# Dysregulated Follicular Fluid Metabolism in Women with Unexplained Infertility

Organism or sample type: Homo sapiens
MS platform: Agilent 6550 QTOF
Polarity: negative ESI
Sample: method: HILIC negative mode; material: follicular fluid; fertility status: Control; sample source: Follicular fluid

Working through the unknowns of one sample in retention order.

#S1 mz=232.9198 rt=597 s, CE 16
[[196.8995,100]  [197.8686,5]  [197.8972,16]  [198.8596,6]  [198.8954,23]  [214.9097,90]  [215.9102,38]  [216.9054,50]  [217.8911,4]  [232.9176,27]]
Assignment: Reads as inorganic or metal-containing ion.

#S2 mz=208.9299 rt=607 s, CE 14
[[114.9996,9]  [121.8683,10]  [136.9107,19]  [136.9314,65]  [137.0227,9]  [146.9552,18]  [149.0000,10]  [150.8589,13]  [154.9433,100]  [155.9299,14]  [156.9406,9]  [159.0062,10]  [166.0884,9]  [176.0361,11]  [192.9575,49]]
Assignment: Reads as inorganic or metal-containing ion. This scan alone may not settle the call.

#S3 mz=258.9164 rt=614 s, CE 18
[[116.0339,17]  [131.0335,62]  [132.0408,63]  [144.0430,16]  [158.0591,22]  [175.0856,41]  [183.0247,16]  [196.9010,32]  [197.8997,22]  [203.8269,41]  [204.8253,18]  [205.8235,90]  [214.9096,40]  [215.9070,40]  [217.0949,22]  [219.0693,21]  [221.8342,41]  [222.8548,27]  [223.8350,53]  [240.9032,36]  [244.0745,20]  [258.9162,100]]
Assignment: No confident formula. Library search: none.

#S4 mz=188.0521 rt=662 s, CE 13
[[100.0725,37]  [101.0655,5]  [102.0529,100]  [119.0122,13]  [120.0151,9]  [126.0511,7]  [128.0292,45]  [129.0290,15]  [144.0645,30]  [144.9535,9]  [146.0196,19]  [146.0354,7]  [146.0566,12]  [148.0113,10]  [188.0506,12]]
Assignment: Losses from the precursor: C3H2O3 to 102.0529. No confident formula. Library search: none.

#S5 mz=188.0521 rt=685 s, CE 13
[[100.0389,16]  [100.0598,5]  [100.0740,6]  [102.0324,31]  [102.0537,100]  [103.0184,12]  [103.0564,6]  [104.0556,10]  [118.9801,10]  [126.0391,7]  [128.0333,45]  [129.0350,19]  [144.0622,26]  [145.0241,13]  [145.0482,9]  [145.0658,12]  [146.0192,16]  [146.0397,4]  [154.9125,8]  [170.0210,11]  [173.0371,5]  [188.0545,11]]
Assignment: Losses from the precursor: CO2 to 144.0622. No confident formula. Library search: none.

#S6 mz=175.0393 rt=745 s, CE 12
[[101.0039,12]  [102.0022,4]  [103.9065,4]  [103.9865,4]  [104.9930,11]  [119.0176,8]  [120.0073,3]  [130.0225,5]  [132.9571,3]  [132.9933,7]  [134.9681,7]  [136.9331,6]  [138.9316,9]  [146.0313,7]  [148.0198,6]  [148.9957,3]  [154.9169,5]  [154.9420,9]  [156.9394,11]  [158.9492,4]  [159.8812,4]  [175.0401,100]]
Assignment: Losses from the precursor: C3H6 to 132.9933. Ion formula probably C10H7O3-. This scan alone may not settle the call.

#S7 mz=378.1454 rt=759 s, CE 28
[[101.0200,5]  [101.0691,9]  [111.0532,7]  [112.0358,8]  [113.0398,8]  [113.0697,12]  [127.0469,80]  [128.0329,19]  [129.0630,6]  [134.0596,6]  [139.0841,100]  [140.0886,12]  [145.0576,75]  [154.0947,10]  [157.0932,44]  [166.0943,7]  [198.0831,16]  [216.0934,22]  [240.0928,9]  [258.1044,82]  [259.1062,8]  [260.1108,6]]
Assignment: Losses from the precursor: C6H10O5 to 216.0934, C6H12O6 to 198.0831. No confident formula. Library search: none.

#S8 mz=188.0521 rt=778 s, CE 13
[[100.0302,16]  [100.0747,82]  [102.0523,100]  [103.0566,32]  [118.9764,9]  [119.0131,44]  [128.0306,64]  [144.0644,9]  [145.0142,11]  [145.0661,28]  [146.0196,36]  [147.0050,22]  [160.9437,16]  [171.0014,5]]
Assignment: Losses from the precursor: C2H4O2 to 128.0306, C3H2O3 to 102.0523. No confident formula. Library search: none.

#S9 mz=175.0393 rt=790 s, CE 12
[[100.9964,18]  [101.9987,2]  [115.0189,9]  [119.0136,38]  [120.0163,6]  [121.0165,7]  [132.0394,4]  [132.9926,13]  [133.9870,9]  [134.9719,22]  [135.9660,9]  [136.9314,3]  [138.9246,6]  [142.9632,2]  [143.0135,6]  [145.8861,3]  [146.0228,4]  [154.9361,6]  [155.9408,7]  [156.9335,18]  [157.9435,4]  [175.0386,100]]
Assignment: Losses from the precursor: CH4O to 143.0135, C3H6 to 132.9926, C2H4O2 to 115.0189. The ion is C10H7O3-. This scan alone may not settle the call.

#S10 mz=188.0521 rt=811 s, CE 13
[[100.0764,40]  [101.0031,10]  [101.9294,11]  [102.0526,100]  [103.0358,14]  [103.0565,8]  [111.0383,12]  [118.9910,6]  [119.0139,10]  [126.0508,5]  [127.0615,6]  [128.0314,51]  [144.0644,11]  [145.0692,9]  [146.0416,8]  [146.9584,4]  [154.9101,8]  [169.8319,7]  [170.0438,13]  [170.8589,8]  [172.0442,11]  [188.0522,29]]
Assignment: Losses from the precursor: C2H4O2 to 128.0314, C3H2O3 to 102.0526. No confident formula. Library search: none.

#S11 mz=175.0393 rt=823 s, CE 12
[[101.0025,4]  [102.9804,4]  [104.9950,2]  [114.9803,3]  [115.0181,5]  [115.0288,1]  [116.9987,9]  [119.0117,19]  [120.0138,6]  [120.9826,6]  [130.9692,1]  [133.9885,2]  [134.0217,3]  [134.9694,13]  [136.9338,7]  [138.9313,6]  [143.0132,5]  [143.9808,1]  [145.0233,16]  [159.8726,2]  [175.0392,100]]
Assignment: Losses from the precursor: CH4O to 143.0132, C2H4O2 to 115.0181. Ion formula probably C10H7O3-. This scan alone may not settle the call.

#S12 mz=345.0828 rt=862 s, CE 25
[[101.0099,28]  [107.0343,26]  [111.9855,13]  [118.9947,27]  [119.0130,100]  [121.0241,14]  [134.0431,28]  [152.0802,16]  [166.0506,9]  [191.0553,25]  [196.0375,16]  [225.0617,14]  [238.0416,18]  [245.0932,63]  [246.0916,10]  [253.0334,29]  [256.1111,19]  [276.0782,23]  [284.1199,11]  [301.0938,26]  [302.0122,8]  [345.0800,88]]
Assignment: Losses from the precursor: CO2 to 301.0938. No confident formula. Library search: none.

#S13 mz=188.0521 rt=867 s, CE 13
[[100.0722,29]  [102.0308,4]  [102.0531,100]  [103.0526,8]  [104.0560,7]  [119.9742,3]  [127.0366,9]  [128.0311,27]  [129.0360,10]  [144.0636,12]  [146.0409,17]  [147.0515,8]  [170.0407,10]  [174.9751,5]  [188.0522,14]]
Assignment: Losses from the precursor: C2H2O to 146.0409, CO2 to 144.0636, C2H4O2 to 128.0311, C3H2O3 to 102.0531. No confident formula. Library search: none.

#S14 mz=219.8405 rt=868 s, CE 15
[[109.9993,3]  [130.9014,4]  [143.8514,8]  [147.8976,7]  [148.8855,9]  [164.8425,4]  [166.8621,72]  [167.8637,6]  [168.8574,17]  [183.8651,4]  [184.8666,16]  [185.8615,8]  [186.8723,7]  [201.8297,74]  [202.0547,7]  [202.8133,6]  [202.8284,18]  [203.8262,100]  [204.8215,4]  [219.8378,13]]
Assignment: Reads as inorganic or metal-containing ion.

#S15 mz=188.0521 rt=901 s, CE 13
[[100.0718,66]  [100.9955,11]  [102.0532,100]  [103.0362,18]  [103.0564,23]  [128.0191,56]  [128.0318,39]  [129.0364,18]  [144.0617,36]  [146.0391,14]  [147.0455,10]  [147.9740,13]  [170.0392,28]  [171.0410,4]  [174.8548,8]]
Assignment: Losses from the precursor: CO2 to 144.0617, C2H4O2 to 128.0318, C3H2O3 to 102.0532. No confident formula. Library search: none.

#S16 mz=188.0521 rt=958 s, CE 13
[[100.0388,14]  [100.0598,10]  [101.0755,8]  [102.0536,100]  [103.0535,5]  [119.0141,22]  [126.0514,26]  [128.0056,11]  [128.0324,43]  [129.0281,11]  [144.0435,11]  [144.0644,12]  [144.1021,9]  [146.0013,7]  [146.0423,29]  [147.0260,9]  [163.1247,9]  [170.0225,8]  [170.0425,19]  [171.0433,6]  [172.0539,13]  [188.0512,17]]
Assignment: Losses from the precursor: H2O to 170.0425, C2H2O to 146.0423, C2H4O2 to 128.0324. No confident formula. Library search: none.

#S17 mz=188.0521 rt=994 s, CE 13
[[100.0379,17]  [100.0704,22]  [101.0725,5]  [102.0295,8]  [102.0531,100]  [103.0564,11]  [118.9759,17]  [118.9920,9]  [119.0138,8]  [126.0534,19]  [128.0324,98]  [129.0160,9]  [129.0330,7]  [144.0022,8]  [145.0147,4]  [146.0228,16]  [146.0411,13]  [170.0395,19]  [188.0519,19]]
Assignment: Losses from the precursor: C2H2O to 146.0411, C2H4O2 to 128.0324, C3H2O3 to 102.0531. No confident formula. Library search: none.

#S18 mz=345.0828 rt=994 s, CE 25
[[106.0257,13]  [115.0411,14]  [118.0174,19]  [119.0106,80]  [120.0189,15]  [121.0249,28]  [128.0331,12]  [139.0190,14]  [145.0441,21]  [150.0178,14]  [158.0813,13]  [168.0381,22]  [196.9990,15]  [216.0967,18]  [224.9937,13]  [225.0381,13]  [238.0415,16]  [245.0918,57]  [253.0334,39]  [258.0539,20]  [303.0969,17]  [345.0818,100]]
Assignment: Fragments with one fitting formula: 158.0813 C7H12NO3-. No confident formula. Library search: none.

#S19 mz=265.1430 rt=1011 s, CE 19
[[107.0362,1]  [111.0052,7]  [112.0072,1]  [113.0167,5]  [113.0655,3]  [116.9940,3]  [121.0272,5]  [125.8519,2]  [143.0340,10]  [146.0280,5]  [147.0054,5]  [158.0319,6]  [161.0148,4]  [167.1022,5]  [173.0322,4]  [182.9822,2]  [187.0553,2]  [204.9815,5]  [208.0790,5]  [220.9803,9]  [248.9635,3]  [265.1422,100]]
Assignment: Ion formula probably C15H21O4-.

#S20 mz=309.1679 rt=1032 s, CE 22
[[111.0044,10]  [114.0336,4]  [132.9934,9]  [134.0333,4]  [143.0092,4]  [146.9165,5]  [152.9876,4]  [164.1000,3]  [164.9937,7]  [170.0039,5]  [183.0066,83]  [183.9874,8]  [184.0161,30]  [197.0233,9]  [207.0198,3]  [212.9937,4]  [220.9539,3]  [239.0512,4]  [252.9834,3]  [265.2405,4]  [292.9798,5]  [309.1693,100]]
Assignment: Ion formula probably C17H25O5-. Some main peaks are unassigned, so the spectrum may be mixed.

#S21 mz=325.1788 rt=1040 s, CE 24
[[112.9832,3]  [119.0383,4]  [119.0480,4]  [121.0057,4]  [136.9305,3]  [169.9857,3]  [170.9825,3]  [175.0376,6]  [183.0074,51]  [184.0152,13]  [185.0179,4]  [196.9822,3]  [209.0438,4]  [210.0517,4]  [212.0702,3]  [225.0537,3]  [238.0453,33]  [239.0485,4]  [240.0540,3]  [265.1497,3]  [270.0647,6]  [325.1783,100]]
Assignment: Fragments: 225.0537 C14H9O3-, 175.0376 C10H7O3-. Ion formula probably C21H25O3-.

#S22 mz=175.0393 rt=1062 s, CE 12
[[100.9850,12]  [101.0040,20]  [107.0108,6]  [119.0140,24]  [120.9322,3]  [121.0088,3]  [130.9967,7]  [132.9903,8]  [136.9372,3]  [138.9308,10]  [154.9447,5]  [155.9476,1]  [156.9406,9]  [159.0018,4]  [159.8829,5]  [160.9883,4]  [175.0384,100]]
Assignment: Losses from the precursor: 3 H2O to 121.0088. Ion formula probably C10H7O3-. This scan alone may not settle the call.
